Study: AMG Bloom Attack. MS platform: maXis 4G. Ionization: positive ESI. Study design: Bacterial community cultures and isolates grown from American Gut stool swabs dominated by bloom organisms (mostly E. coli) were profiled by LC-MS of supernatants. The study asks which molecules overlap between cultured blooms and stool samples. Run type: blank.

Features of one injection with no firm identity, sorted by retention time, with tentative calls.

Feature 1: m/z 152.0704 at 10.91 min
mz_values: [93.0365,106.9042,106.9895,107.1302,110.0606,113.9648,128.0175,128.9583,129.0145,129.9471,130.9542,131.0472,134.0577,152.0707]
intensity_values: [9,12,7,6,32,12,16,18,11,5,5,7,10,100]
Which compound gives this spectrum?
Ion C8H10NO2+, likely [M+H]+ of C8H9NO2; structure open.

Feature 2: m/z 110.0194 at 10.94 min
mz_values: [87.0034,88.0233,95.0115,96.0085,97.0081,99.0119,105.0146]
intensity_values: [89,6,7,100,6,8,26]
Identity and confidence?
Reads as magnesium adduct ion (MgC2H7O2Na+). This scan alone may not settle the call. Estimated probability 0.80.

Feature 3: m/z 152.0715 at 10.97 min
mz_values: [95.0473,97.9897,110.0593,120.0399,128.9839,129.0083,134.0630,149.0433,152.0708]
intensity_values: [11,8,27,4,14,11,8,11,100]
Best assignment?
Ion C8H10NO2+, likely [M+H]+ of C8H9NO2; structure open.

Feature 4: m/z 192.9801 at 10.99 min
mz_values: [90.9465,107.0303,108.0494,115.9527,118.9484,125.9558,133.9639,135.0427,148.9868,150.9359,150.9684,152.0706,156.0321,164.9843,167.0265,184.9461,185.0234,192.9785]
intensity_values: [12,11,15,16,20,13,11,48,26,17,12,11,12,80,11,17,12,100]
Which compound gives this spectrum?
Losses from the precursor: CO to 164.9843, C2H2O to 150.9684.

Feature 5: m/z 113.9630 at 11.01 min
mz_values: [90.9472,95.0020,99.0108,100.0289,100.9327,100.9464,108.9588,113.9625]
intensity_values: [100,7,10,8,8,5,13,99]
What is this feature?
Likely inorganic or metal-containing ion. Estimated probability 0.80.

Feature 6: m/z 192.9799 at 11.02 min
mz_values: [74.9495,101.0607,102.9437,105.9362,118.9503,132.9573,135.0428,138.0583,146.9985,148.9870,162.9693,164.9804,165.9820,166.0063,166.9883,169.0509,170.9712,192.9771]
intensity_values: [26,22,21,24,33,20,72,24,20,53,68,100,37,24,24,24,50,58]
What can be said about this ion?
Losses from the precursor: CH2O to 162.9693, C2H4O2 to 132.9573.

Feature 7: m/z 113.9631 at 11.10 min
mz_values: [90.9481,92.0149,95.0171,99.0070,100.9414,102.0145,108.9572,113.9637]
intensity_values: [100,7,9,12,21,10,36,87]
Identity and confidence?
Likely inorganic or metal-containing ion. Estimated probability 0.80.

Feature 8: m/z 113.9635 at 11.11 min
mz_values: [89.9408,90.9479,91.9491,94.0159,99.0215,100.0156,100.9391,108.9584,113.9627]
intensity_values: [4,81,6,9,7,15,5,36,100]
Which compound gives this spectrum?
Likely inorganic or metal-containing ion. Estimated probability 0.80.

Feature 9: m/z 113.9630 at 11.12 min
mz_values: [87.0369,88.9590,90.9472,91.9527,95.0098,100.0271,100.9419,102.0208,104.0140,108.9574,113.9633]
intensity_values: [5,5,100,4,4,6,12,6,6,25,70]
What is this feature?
Likely inorganic or metal-containing ion. Estimated probability 0.80.

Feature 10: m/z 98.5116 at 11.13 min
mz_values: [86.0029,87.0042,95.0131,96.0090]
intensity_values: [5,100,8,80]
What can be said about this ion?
No confident match or formula.

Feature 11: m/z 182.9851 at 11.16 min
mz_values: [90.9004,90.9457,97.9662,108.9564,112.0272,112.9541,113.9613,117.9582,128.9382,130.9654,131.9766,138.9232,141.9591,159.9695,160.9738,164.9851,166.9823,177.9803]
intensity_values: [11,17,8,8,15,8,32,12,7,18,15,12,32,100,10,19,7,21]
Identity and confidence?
Likely inorganic or metal-containing ion. This scan alone may not settle the call. Estimated probability 0.78.

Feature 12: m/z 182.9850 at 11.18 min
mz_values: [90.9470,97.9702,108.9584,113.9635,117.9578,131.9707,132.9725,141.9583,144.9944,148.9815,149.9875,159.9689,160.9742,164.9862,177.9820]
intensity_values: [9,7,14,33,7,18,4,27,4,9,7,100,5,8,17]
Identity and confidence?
Likely inorganic or metal-containing ion. Estimated probability 0.80.

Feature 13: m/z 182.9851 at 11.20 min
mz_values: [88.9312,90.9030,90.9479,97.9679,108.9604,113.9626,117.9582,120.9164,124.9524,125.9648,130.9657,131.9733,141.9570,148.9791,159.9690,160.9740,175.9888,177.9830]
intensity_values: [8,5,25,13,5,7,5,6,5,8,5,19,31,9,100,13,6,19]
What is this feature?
Likely inorganic or metal-containing ion. Estimated probability 0.80.

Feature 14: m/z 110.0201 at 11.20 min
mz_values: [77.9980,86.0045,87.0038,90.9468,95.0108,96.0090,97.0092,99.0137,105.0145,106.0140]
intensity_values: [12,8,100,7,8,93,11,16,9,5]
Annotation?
Reads as magnesium adduct ion (MgC2H7O2Na+). Estimated probability 0.81.

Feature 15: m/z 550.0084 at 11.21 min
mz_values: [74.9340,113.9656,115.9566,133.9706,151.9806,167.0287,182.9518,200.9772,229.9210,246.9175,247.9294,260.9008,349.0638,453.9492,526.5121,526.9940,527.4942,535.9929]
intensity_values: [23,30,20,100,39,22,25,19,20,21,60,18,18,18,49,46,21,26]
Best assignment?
Likely inorganic or metal-containing ion. This scan alone may not settle the call. Estimated probability 0.75.

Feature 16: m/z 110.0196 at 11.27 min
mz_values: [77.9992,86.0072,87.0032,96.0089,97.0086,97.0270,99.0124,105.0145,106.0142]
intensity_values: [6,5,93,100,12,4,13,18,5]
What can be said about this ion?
Reads as magnesium adduct ion (MgC2H7O2Na+). This scan alone may not settle the call. Estimated probability 0.80.

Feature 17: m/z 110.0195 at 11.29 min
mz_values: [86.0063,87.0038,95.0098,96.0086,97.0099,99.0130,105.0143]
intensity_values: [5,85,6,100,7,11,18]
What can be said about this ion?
Reads as magnesium adduct ion (MgC2H7O2Na+). This scan alone may not settle the call. Estimated probability 0.80.

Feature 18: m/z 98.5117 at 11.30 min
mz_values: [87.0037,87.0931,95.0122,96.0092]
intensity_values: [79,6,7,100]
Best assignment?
Unknown.

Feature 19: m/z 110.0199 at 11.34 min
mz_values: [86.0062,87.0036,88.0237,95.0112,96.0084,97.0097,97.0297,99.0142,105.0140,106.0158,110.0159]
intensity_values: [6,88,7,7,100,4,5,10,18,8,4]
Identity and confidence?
Reads as magnesium adduct ion (MgC2H7O2Na+). This scan alone may not settle the call. Estimated probability 0.80.

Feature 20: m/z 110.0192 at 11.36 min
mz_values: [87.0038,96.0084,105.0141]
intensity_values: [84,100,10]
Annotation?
Reads as magnesium adduct ion (MgC2H7O2Na+). This scan alone may not settle the call. Estimated probability 0.80.

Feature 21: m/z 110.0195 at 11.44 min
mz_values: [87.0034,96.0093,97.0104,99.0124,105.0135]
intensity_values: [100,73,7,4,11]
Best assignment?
Reads as magnesium adduct ion (MgC2H7O2Na+). Estimated probability 0.81.

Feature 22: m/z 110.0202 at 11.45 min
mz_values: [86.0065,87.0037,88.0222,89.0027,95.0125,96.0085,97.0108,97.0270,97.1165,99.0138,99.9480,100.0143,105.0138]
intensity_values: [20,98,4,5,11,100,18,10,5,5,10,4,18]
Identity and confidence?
Reads as magnesium adduct ion (MgC2H7O2Na+). This scan alone may not settle the call. Estimated probability 0.80.

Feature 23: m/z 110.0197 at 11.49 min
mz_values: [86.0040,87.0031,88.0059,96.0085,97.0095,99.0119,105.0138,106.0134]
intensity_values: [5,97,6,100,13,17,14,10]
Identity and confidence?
Reads as magnesium adduct ion (MgC2H7O2Na+). This scan alone may not settle the call. Estimated probability 0.80.

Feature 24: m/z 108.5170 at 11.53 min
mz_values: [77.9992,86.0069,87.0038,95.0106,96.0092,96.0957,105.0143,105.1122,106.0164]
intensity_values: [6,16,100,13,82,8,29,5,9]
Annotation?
Unassigned.

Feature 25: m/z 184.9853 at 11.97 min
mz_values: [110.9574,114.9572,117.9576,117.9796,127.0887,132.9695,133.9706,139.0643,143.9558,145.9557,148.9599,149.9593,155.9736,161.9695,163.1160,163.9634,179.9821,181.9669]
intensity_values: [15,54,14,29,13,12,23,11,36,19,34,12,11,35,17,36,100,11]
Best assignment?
Likely inorganic or metal-containing ion. This scan alone may not settle the call. Estimated probability 0.78.
